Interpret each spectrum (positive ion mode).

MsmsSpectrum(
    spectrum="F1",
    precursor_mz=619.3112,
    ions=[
    (86.096, 21, "C5H12N+"),
    (132.065, 21, "C5H10NO3+"),
    (171.076, 100, "C7H11N2O3+"),
    (256.167, 37),
    (284.162, 80),
    (415.219, 34, "C18H31N4O7+"),
    (460.257, 30),
    (475.992, 26),
    (477.989, 40),
    (540.006, 95)
]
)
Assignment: Likely formula C29H42N6O9 ([M+H]+, ion C29H43N6O9+). (p = 0.78). Retention 2.6 min.

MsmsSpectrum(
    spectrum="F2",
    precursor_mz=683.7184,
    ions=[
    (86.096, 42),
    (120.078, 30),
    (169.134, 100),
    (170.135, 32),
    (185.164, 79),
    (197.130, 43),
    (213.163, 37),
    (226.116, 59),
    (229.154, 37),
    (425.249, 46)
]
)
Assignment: Fragments with one fitting formula: 86.096 C5H12N+. Retention 2.6 min.

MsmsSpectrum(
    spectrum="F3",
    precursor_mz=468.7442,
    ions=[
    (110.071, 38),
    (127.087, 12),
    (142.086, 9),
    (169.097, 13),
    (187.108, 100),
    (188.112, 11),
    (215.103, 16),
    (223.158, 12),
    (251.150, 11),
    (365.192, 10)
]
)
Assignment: Fragments with one fitting formula: 127.087 C6H11N2O+, 110.071 C5H8N3+. Retention 2.6 min.

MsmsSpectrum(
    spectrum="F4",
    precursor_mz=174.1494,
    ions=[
    (84.958, 8),
    (85.065, 8, "C5H9O+ (loss of C4H11NO)"),
    (86.096, 100, "C5H12N+ (loss of C4H8O2)"),
    (87.099, 15),
    (91.056, 8),
    (104.009, 8),
    (116.001, 9),
    (119.056, 8),
    (130.967, 8),
    (154.955, 8)
]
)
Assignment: Likely formula C9H19NO2 ([M+H]+, ion C9H20NO2+). (p = 0.81). Retention 2.6 min.

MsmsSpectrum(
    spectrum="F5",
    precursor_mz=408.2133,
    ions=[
    (86.096, 67, "C5H12N+"),
    (102.056, 31, "C4H8NO2+"),
    (120.081, 82, "C8H10N+"),
    (136.078, 56),
    (141.066, 15, "C6H9N2O2+"),
    (152.108, 13),
    (166.085, 27, "C9H12NO2+"),
    (197.129, 44, "C10H17N2O2+"),
    (215.140, 100, "C10H19N2O3+ (loss of C10H11NO3)"),
    (249.162, 20)
]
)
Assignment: Likely formula C20H29N3O6 ([M+H]+, ion C20H30N3O6+). (p = 0.82). Retention 2.7 min.
Ranked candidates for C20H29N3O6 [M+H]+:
Glu-Ile-Phe, CCC(C)C(NC(=O)C(N)CCC(=O)O)C(=O)NC(Cc1ccccc1)C(=O)O, p=0.32
Glu-Leu-Phe, CC(C)CC(NC(=O)C(N)CCC(=O)O)C(=O)NC(Cc1ccccc1)C(=O)O, p=0.09
Leu-Glu-Phe, CC(C)CC(N)C(=O)NC(CCC(=O)O)C(=O)NC(Cc1ccccc1)C(=O)O, p=0.09
Ile-Glu-Phe, CCC(C)C(N)C(=O)NC(CCC(=O)O)C(=O)NC(Cc1ccccc1)C(=O)O, p=0.04
something else, p=0.46

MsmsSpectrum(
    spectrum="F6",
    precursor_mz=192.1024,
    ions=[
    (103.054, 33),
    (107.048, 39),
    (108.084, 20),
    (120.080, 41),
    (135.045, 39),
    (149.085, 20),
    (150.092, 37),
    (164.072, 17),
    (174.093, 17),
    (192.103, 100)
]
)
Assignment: Best ion formula, uncertain: C11H14NO2+. Retention 2.7 min.

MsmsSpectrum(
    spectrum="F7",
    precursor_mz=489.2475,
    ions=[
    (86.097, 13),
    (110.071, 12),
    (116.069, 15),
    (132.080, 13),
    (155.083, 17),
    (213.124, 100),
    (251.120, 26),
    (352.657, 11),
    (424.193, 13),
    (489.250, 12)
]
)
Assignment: Fragments with one fitting formula: 132.080 C9H10N+, 86.097 C5H12N+. Retention 2.7 min.

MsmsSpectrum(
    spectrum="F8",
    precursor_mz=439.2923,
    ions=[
    (86.095, 39),
    (120.081, 25, "C8H10N+"),
    (183.150, 100, "C10H19N2O+"),
    (211.144, 47, "C11H19N2O2+"),
    (212.147, 9),
    (229.160, 10, "C16H21O+"),
    (235.138, 10),
    (273.139, 9),
    (276.132, 13),
    (362.117, 12)
]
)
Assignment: Best ion formula, uncertain: C22H39N4O5+. (p = 0.55). Retention 2.7 min.

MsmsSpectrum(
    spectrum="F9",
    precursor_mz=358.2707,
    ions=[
    (86.096, 100, "C5H12N+"),
    (130.065, 7, "C9H8N+"),
    (199.179, 15, "C11H23N2O+ (loss of C7H13NO3)"),
    (201.125, 12),
    (209.134, 8),
    (221.118, 11),
    (227.177, 11),
    (245.132, 7),
    (277.976, 8),
    (279.101, 7)
]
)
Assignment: Best ion formula, uncertain: C18H36N3O4+. (p = 0.58). Retention 2.7 min.
Ranked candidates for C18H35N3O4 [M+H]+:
Leu-leu-leu, CC(C)CC(N)C(=O)NC(CC(C)C)C(=O)NC(CC(C)C)C(=O)O, p=0.19
Leu-Ile-Ile, CCC(C)C(NC(=O)C(NC(=O)C(N)CC(C)C)C(C)CC)C(=O)O, p=0.09
Ile-Ile-Ile, CCC(C)C(N)C(=O)NC(C(=O)NC(C(=O)O)C(C)CC)C(C)CC, p=0.07
Leu-Leu-Ile, CCC(C)C(NC(=O)C(CC(C)C)NC(=O)C(N)CC(C)C)C(=O)O, p=0.05
Leu-Ile-Leu, CCC(C)C(NC(=O)C(N)CC(C)C)C(=O)NC(CC(C)C)C(=O)O, p=0.03
something else, p=0.57

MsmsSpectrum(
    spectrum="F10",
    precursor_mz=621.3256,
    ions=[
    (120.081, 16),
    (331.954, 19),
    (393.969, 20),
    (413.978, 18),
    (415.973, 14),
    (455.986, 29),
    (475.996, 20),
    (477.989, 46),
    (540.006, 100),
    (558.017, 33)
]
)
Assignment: Likely formula C29H44N6O9 ([M+H]+, ion C29H45N6O9+). Some main peaks are unassigned, so the spectrum may be mixed. Retention 2.7 min.

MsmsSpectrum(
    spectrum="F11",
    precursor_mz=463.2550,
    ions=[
    (86.096, 30, "C5H12N+"),
    (110.071, 23, "C5H8N3+"),
    (116.069, 23),
    (120.083, 11),
    (152.031, 11),
    (200.045, 12, "C10H6N3O2+"),
    (207.112, 100, "C11H15N2O2+"),
    (208.115, 15),
    (235.106, 24),
    (285.129, 12, "C21H17O+ (loss of C2H18N4O5)")
]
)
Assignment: Best ion formula, uncertain: C23H35N4O6+. (p = 0.65). Retention 2.8 min.
Ranked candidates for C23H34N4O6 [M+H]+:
CC(C)CC(NC(=O)C(Cc1ccc(O)cc1)NC(=O)C(C)N)C(=O)N1CCCC1C(=O)O (in silico), p=0.04
CCC(C)C(NC(=O)C(Cc1ccc(O)cc1)NC(=O)C(C)N)C(=O)N1CCCC1C(=O)O (in silico), p=0.03
CCC(C)C(NC(=O)C(Cc1ccccc1)NC(=O)C(N)CO)C(=O)N1CCCC1C(=O)O (in silico), p=0.03
something else, p=0.90

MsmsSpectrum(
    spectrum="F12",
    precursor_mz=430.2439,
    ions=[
    (81.069, 19, "C6H9+"),
    (91.054, 13, "C7H7+"),
    (115.037, 21),
    (120.079, 15),
    (123.116, 15, "C9H15+"),
    (159.065, 38, "C7H11O4+"),
    (216.122, 100, "C10H18NO4+"),
    (217.122, 13, "C14H17O2+"),
    (241.102, 12),
    (430.238, 13)
]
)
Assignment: Best ion formula, uncertain: C21H36NO8+. A better scan would help confirm this. (p = 0.79). Retention 2.8 min.

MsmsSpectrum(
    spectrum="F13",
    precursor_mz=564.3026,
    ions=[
    (86.097, 39, "C5H12N+"),
    (120.080, 100, "C8H10N+"),
    (171.115, 13),
    (197.126, 14, "C8H15N5O+•"),
    (217.095, 22),
    (258.147, 19),
    (263.104, 40, "C13H15N2O4+"),
    (265.008, 13),
    (320.120, 36, "C10H18N5O7+"),
    (405.207, 15)
]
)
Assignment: Best ion formula, uncertain: C27H42N5O8+. (p = 0.57). Retention 2.8 min.

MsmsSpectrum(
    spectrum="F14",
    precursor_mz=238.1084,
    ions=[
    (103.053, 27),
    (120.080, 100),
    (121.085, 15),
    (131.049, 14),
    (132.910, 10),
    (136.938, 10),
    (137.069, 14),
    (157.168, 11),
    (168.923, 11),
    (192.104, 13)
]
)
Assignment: Best ion formula, uncertain: C12H16NO4+. Retention 2.8 min.

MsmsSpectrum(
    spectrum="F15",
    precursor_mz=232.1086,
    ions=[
    (115.054, 12, "C9H7+ (loss of C3H7N3O2)"),
    (121.077, 13, "C7H9N2+ (loss of C5H5NO2)"),
    (145.073, 30),
    (146.086, 13),
    (159.092, 37, "C10H11N2+ (loss of C2H3NO2)"),
    (169.076, 13, "C11H9N2+ (loss of CH5NO2)"),
    (170.993, 14),
    (186.108, 48),
    (214.099, 100, "C12H12N3O+ (loss of H2O)"),
    (215.103, 21)
]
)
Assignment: Likely formula C12H13N3O2 ([M+H]+, ion C12H14N3O2+). (p = 0.80). Retention 2.9 min.

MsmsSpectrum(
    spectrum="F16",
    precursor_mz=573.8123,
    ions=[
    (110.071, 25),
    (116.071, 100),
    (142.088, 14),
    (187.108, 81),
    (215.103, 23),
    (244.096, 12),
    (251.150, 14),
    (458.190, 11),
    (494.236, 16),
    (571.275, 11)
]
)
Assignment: Fragments with one fitting formula: 116.071 C5H10NO2+, 110.071 C5H8N3+. Retention 2.9 min.

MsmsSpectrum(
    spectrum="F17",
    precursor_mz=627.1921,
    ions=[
    (85.029, 5),
    (110.070, 4),
    (153.017, 12),
    (177.053, 17),
    (195.031, 4),
    (268.130, 5),
    (303.086, 100, "C16H15O6+"),
    (304.089, 19),
    (478.002, 4),
    (624.031, 19)
]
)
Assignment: Likely formula C28H34O16 ([M+H]+, ion C28H35O16+). Class: Flavonoids. (p = 0.86). Retention 2.9 min.

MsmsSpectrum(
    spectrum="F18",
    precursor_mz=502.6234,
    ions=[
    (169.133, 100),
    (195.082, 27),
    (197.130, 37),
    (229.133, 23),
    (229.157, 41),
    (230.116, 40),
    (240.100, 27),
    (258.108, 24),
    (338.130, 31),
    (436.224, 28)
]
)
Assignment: Unknown. Retention 3.0 min.

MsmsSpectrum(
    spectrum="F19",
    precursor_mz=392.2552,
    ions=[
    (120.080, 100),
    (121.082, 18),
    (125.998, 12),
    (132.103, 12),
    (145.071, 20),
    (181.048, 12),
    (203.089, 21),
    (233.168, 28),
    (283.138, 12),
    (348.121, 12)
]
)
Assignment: Best ion formula, uncertain: C21H34N3O4+. Retention 3.0 min.

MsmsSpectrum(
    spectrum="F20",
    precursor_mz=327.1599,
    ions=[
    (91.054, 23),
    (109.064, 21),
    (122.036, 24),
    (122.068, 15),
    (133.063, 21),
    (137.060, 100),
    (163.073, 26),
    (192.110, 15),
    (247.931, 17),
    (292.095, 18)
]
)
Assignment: Fragments with one fitting formula: 91.054 C7H7+. Retention 3.1 min.

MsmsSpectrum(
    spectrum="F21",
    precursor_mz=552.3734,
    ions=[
    (86.097, 32, "C5H12N+"),
    (183.149, 49, "C10H19N2O+"),
    (211.143, 73),
    (229.156, 100, "C14H19N3+•"),
    (253.133, 17, "C16H17N2O+"),
    (327.080, 13),
    (352.316, 16),
    (353.912, 13),
    (406.182, 16),
    (441.188, 13)
]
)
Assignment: Best ion formula, uncertain: C28H50N5O6+. (p = 0.52). Retention 3.1 min.
Ranked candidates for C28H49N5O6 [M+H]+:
CCC(C)C(N)C(=O)N1CCCC1C(=O)NC(C(=O)N1CCCC1C(=O)NC(C(=O)O)C(C)CC)C(C)CC (in silico), p=0.13
something else, p=0.87

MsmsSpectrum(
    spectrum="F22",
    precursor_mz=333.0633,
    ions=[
    (107.949, 4),
    (108.039, 5),
    (130.065, 16, "C9H8N+"),
    (140.017, 5, "C6H6NOS+ (loss of C6H8N3NaO3)"),
    (146.029, 5),
    (164.040, 6, "C8H8N2S+•"),
    (211.001, 6),
    (213.109, 5),
    (254.050, 5),
    (333.062, 100, "C12H14N4NaO4S+ precursor")
]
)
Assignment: Tentatively Sulfadimethoxine, COc1cc(NS(=O)(=O)c2ccc(N)cc2)nc(OC)n1 (C12H14N4O4S, [M+Na]+). Class: Benzene and substituted derivatives. This ion alone may not settle the call. (p = 0.51). Retention 3.4 min.

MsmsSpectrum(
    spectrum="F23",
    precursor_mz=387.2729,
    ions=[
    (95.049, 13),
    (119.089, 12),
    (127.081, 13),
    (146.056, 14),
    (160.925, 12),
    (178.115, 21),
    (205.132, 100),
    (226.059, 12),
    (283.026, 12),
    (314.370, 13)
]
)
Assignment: Ion formula C20H36N4NaO2+; adduct and structure open. A better scan would help confirm this. Some main peaks are unassigned, so the spectrum may be mixed. Retention 3.4 min.

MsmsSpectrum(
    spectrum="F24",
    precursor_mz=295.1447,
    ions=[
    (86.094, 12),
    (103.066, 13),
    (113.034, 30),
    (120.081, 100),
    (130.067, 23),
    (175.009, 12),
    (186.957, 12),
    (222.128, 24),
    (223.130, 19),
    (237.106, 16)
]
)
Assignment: Likely formula C18H18N2O2 ([M+H]+, ion C18H19N2O2+). Some main peaks are unassigned, so the spectrum may be mixed. Retention 3.5 min.

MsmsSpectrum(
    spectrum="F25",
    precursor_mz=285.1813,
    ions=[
    (84.044, 100, "C4H6NO+"),
    (85.070, 10),
    (86.096, 66, "C5H12N+ (loss of C9H13NO4)"),
    (109.101, 10, "C8H13+ (loss of C6H12N2O4)"),
    (132.101, 41, "C6H14NO2+ (loss of C8H11NO2)"),
    (143.016, 9),
    (197.128, 15, "C10H17N2O2+ (loss of C4H8O2)"),
    (230.084, 8),
    (238.916, 8),
    (243.129, 17)
]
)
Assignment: Likely formula C14H24N2O4 ([M+H]+, ion C14H25N2O4+). Class: Carboxylic acids and derivatives. (p = 0.80). Retention 3.5 min.

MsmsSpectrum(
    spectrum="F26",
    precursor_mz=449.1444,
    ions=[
    (153.018, 57, "C7H5O4+"),
    (161.060, 32, "C10H9O2+"),
    (162.063, 6),
    (181.996, 7),
    (222.047, 6),
    (266.039, 7),
    (287.092, 100, "C16H15O5+ (loss of C6H10O5)"),
    (288.094, 18),
    (340.983, 8),
    (347.932, 6)
]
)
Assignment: [M+H]+ of C22H24O10; a weak lead is Isosakuranin, COc1ccc(C2CC(=O)c3c(O)cc(OC4OC(CO)C(O)C(O)C4O)cc3O2)cc1 or something close to it. Class: Flavonoids. (p = 0.58). Retention 3.6 min.
Ranked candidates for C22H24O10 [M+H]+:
Isosakuranin, COc1ccc(C2CC(=O)c3c(O)cc(OC4OC(CO)C(O)C(O)C4O)cc3O2)cc1, p=0.21
something else, p=0.79

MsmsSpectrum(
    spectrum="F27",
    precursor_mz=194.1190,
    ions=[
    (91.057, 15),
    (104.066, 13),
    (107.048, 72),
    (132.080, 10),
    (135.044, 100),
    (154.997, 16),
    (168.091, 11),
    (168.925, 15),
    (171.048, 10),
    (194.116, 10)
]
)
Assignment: Ion formula C11H16NO2+; adduct and structure open. A better scan would help confirm this. Retention 3.6 min.

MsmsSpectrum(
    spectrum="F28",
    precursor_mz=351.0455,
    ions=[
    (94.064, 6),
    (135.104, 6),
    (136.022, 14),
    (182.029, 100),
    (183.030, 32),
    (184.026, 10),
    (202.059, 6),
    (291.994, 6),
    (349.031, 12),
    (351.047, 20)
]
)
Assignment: Best ion formula, uncertain: C15H15N2O4S2+. A better scan would help confirm this. Retention 3.8 min.

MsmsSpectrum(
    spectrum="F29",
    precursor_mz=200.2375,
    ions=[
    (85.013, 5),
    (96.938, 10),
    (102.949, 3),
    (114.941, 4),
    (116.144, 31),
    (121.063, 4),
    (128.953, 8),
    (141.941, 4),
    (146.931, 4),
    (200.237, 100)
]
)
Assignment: Best ion formula, uncertain: C13H30N+. Retention 3.8 min.

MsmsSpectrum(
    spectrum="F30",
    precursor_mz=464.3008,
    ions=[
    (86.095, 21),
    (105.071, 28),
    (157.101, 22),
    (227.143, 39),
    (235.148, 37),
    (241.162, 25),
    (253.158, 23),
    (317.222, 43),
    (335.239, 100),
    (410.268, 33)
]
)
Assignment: Best ion formula, uncertain: C26H42NO6+. Retention 3.8 min.

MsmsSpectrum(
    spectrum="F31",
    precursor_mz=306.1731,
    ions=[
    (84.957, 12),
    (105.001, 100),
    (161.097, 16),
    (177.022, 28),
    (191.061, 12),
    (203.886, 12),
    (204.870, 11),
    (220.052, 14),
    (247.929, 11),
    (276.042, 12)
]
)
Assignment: Best ion formula, uncertain: C14H28NO4S+. A better scan would help confirm this. Retention 3.9 min.

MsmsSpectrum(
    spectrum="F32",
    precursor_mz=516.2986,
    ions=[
    (126.022, 100, "C2H8NO3S+"),
    (161.131, 22),
    (208.065, 27, "C7H14NO4S+"),
    (213.166, 33, "C13H25S+"),
    (227.178, 29, "C17H23+"),
    (319.241, 23, "C24H31+ (loss of C2H15NO7S)"),
    (320.241, 22, "C20H34NS+ (loss of C6H12O7)"),
    (337.252, 78, "C24H33O+ (loss of C2H13NO6S)"),
    (462.268, 73, "C26H40NO4S+ (loss of 3 H2O)"),
    (463.266, 75)
]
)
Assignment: [M+H]+ of C26H45NO7S; probably Taurocholic acid, CC(CCC(=O)NCCS(=O)(=O)O)C1CCC2C3C(O)CC4CC(O)CCC4(C)C3CC(O)C12C or a near isomer. Class: Steroids and steroid derivatives. (p = 0.82). Retention 4.0 min.
Ranked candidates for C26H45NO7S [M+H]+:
Taurocholic acid, CC(CCC(=O)NCCS(=O)(=O)O)C1CCC2C3C(O)CC4CC(O)CCC4(C)C3CC(O)C12C, p=0.28
taurohyocholic acid, CC(CCC(=O)NCCS(=O)(=O)O)C1CCC2C3C(O)C(O)C4CC(O)CCC4(C)C3CCC12C, p=0.13
CC(CCC(=O)NCCS(=O)(=O)O)C1CCC2C3(O)CCC4CC(O)CCC4(C)C3CC(O)C12C, p=0.10
CC(CCC(=O)NCCS(=O)(=O)O)C1CCC2C3C(O)CC4CC(O)CCC4(C)C3C(O)CC12C, p=0.05
something else, p=0.44

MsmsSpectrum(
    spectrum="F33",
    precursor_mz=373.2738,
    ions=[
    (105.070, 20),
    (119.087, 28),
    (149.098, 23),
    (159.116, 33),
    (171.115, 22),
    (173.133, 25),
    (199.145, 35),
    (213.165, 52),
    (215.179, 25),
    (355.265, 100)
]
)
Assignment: Ion formula C24H37O3+; adduct and structure open. Retention 4.0 min.

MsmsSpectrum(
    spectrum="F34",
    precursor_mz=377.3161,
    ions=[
    (100.111, 57, "C6H14N+"),
    (117.139, 22, "C6H17N2+"),
    (163.112, 15, "C11H15O+"),
    (219.175, 32, "C15H23O+ (loss of C8H18N2O)"),
    (220.181, 5),
    (248.166, 12, "C15H22NO2+ (loss of C8H19N)"),
    (265.194, 18),
    (321.255, 100, "C19H33N2O2+ (loss of C4H8)"),
    (322.258, 25),
    (377.317, 36, "C23H41N2O2+ precursor")
]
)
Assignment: Likely CC(C)(C)c1cc(CCC(=O)NCCCCCCN)cc(C(C)(C)C)c1O (C23H40N2O2, [M+H]+). Class: Benzene and substituted derivatives. (p = 0.78). Retention 4.1 min.
Ranked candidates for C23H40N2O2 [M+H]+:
CC(C)(C)c1cc(CCC(=O)NCCCCCCN)cc(C(C)(C)C)c1O, p=0.78
something else, p=0.22

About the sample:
Source given for the study: multiple bacteria species
MS platform: maXis
Preparation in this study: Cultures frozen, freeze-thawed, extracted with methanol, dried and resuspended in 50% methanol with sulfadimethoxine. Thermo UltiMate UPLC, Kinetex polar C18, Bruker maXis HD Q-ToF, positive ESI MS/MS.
Sample: method: polar C18 reverse phase, positive ESI, maXis Q-ToF; material: bacterial culture; time: 72 h anaerobic incubation; medium: fecal culture medium with bile salts; strain: Bacteroides sp. 9_1_42FAA; extract: methanol
Title: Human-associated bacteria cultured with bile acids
